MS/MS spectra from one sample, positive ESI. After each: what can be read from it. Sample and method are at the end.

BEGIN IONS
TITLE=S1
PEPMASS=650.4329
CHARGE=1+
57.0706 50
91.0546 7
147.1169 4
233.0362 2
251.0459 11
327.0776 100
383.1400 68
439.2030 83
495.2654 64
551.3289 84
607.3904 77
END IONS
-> Fragments with one fitting formula: 91.0546 C7H7+, 57.0706 C4H9+. Ranked ion formulas (unconfirmed): C40H61NO4P+ (score 0.08, explains 90%). Eluted at 10.4 min.

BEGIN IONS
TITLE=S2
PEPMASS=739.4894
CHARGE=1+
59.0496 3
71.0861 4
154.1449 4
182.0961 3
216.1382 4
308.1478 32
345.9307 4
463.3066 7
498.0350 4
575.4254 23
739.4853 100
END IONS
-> Fragments with one fitting formula: 71.0861 C5H11+, 59.0496 C3H7O+. Eluted at 10.4 min.

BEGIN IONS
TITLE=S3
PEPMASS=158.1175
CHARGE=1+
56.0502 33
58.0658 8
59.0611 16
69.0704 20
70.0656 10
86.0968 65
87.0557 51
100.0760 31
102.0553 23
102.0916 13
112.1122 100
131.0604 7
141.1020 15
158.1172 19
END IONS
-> C8H16NO2+; most likely C8H15NO2 as [M+H]+. No structure assigned. Estimated probability 0.85. Eluted at 10.4 min.
Chance of each structure for C8H15NO2 [M+H]+: 2-(ethenylamino)-4-methylpentanoic acid, C=CNC(CC(C)C)C(=O)O 0.12; 2-methyl-4-(2-methylpropyl)-1,3-oxazolidin-5-one, CC(C)CC1NC(C)OC1=O 0.04; other 0.84
Fragment ions: m/z 56.0502 C3H6N+; m/z 58.0658 C3H8N+; m/z 69.0704 C5H9+ loss of C3H7NO2; m/z 70.0656 C4H8N+ loss of C4H8O2; m/z 86.0968 C5H12N+ loss of C3H4O2; m/z 100.0760 C5H10NO+ loss of C3H6O; m/z 102.0553 C4H8NO2+ loss of C4H8; m/z 102.0916 C5H12NO+ loss of C3H4O; m/z 112.1122 C7H14N+ loss of CH2O2; m/z 158.1172 precursor

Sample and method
MS platform: Q Exactive Plus
Setting: city: Newalla
State: OK
Method: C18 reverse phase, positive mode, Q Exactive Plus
Material: backyard soil
Extract: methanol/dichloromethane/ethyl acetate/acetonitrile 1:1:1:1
Dataset: Universtiy of Oklahoma USA soils 2019
